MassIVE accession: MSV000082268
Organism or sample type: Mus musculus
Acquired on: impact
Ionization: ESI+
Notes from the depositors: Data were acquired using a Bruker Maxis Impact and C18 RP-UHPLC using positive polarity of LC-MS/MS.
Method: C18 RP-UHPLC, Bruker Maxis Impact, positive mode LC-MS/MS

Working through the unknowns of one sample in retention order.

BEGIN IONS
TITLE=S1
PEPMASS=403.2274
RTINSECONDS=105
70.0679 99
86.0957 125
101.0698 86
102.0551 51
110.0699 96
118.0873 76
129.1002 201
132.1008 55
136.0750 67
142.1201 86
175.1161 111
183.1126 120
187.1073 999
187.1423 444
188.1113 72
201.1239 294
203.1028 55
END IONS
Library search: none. Formula: undetermined. Low-mass fragments fit 136.0750 C8H10NO+, 110.0699 C5H8N3+, 102.0551 C4H8NO2+, 101.0698 C4H9N2O+, 86.0957 C5H12N+.

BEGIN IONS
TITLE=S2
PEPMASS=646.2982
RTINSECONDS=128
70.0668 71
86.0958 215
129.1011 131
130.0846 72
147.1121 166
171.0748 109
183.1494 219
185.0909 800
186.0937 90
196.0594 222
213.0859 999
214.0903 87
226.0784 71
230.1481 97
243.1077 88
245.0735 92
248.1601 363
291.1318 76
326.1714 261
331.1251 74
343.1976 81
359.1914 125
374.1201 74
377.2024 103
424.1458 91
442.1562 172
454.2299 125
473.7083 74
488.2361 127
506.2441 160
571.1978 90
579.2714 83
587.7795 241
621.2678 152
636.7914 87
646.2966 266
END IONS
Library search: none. Formula: undetermined. Low-mass fragments fit 171.0748 C7H11N2O3+, 86.0958 C5H12N+. Commonly read as 86.0958 (leucine or isoleucine immonium), though other structures fit.

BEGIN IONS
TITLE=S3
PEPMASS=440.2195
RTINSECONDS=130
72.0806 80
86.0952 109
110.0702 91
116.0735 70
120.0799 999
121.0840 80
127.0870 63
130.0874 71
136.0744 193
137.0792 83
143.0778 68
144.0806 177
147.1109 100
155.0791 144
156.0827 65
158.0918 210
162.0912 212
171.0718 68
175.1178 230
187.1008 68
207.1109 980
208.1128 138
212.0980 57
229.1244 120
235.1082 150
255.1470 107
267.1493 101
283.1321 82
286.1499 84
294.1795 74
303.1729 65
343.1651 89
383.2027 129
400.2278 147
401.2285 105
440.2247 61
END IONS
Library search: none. Formula: undetermined. Low-mass fragments fit 144.0806 C10H10N+, 110.0702 C5H8N3+, 86.0952 C5H12N+, 72.0806 C4H10N+.

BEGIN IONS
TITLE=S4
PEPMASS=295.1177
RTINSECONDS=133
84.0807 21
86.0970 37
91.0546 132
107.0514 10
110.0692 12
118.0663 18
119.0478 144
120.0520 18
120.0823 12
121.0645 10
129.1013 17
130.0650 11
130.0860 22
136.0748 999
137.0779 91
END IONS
Tentative composition C15H19O6+. This spectrum alone may not be enough to confirm it. Some main peaks are unassigned, so the spectrum may be mixed.

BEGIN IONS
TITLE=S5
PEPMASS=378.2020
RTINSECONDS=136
70.0668 120
71.0688 41
72.0823 29
84.0806 33
98.0598 31
102.0538 26
104.0535 25
110.0702 43 C5H8N3+
112.0867 39
120.0802 78
123.0437 29
129.0616 39
129.1010 51
130.0879 26
136.0751 101 C8H10NO+
147.1132 57
158.0919 37
169.1315 38
171.1491 89 C9H19N2O+
182.0808 85 C9H12NO3+
196.1421 34
197.1240 58
199.1386 29
229.1216 53 C15H17O2+
244.1718 26
279.1322 999 C14H19N2O4+ (loss of C5H9NO)
280.1343 118
281.1434 57
378.2015 28 C19H28N3O5+ (precursor)
END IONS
[M+H]+ of C19H27N3O5; a weak lead is Val-Pro-Tyr, CC(C)C(N)C(=O)N1CCCC1C(=O)NC(Cc1ccc(O)cc1)C(=O)O or something close to it.
Structure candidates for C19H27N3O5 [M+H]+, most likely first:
  Val-Pro-Tyr, CC(C)C(N)C(=O)N1CCCC1C(=O)NC(Cc1ccc(O)cc1)C(=O)O: 0.66
  something else: 0.34

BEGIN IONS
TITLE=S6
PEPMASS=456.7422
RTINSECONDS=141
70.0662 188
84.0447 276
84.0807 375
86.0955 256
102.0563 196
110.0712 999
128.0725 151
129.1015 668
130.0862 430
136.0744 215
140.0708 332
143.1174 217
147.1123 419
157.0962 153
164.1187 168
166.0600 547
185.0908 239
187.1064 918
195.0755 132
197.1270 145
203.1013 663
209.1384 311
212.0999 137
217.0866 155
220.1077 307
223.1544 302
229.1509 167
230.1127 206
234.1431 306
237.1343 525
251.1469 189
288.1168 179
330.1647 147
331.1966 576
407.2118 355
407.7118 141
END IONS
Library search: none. Formula: undetermined. Low-mass fragments fit 143.1174 C7H15N2O+, 130.0862 C6H12NO2+, 86.0955 C5H12N+, 84.0807 C5H10N+, 84.0447 C4H6NO+. Commonly read as 86.0955 (leucine or isoleucine immonium), 84.0807 (lysine or pipecolate immonium), 84.0447 (glutamate or glutamine fragment), though other structures fit.

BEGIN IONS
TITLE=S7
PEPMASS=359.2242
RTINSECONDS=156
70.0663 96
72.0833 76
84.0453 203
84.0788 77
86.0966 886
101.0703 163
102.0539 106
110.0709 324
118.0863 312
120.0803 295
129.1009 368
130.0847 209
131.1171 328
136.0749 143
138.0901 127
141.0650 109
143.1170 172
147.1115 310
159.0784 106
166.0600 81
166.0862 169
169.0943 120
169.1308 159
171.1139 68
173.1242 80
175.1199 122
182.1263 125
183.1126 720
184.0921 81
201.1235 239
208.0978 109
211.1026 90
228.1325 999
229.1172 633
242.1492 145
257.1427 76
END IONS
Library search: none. Formula: undetermined. Low-mass fragments fit 141.0650 C6H9N2O2+, 136.0749 C8H10NO+, 118.0863 C5H12NO2+, 102.0539 C4H8NO2+, 101.0703 C4H9N2O+, 86.0966 C5H12N+. Commonly read as 86.0966 (leucine or isoleucine immonium), though other structures fit.

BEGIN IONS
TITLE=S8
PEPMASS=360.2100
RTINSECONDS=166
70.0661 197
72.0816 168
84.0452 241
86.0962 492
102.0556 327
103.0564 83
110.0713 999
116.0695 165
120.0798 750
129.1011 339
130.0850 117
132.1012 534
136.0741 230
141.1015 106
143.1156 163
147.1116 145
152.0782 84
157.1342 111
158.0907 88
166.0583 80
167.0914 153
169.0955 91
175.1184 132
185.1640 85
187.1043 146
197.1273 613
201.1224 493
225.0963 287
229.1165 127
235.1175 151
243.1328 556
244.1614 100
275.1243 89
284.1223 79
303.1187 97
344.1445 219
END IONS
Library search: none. Formula: undetermined. Low-mass fragments fit 141.1015 C7H13N2O+, 132.1012 C6H14NO2+, 116.0695 C5H10NO2+, 86.0962 C5H12N+. Commonly read as 86.0962 (leucine or isoleucine immonium), though other structures fit.
